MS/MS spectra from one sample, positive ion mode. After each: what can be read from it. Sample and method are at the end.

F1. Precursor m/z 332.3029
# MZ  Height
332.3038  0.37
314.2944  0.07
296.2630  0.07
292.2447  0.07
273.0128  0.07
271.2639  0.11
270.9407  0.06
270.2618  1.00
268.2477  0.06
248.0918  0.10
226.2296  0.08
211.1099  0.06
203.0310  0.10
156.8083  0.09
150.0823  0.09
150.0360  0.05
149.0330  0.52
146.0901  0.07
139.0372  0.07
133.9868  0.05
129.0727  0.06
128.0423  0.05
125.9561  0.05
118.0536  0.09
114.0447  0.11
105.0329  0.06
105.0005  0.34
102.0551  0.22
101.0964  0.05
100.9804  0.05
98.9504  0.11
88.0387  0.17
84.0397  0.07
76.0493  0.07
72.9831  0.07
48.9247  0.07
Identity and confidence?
Small ions: 102.0551 C4H8NO2+, 88.0387 C3H6NO2+. Eluted at 295 s.

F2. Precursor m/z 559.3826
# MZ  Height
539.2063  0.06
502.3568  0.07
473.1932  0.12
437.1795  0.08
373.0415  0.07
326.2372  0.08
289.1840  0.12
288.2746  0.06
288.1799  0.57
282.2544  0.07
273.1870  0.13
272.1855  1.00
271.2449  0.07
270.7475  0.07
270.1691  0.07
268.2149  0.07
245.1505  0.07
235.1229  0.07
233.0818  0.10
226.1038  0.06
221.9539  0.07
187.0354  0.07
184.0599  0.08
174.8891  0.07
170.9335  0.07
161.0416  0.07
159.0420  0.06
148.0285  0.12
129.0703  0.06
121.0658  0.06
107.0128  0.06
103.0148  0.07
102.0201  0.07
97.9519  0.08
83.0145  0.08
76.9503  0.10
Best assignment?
Small ions: 129.0703 C10H9+, 121.0658 C8H9O+. Eluted at 316 s.

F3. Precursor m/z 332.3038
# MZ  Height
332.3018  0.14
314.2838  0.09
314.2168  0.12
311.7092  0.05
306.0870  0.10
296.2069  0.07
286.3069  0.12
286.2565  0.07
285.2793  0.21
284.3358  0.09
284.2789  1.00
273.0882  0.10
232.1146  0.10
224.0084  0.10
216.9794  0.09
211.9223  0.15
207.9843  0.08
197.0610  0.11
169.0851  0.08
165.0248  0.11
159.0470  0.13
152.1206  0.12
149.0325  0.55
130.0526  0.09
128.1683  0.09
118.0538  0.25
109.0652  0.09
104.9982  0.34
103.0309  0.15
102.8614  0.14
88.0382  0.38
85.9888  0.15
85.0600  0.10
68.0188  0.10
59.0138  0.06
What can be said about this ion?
Small ions: 109.0652 C7H9O+, 88.0382 C3H6NO2+, 59.0138 C2H3O2+. Eluted at 328 s.

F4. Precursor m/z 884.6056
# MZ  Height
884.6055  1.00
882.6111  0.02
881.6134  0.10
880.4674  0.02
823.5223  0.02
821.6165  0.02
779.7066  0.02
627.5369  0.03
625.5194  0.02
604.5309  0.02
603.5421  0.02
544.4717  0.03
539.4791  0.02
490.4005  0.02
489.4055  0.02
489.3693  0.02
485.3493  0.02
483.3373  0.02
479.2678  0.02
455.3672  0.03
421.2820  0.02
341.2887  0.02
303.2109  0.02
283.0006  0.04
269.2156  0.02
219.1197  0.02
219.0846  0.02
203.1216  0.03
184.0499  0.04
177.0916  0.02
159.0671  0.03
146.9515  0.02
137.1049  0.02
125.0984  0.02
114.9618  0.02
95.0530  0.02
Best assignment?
Composition C46H87NNaO13+; not identified further. Class: Sphingolipids. This ion alone may not settle the call. Eluted at 421 s.

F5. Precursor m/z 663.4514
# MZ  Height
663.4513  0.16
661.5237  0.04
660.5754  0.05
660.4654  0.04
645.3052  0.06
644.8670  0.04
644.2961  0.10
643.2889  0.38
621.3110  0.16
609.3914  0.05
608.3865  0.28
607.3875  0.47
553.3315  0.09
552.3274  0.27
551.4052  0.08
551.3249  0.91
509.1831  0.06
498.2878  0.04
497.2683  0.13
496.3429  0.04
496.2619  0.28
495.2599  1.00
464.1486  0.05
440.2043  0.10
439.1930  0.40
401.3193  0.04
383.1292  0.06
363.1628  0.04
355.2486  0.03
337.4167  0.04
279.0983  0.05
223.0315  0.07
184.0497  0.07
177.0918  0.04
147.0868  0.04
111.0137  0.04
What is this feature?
Losses from the precursor: C4H8 to 607.3875. Composition C42H64O4P+; not identified further. This scan alone may not settle the call. Some main peaks are unassigned, so the spectrum may be mixed. Eluted at 438 s.

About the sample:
Organism or sample type: Homo sapiens
Acquired on: maXis
This injection: material: sputum; method: C18 reversed-phase, positive ESI, maXis qTOF
Study: Cross Sectional CF Sputum Samples
MassIVE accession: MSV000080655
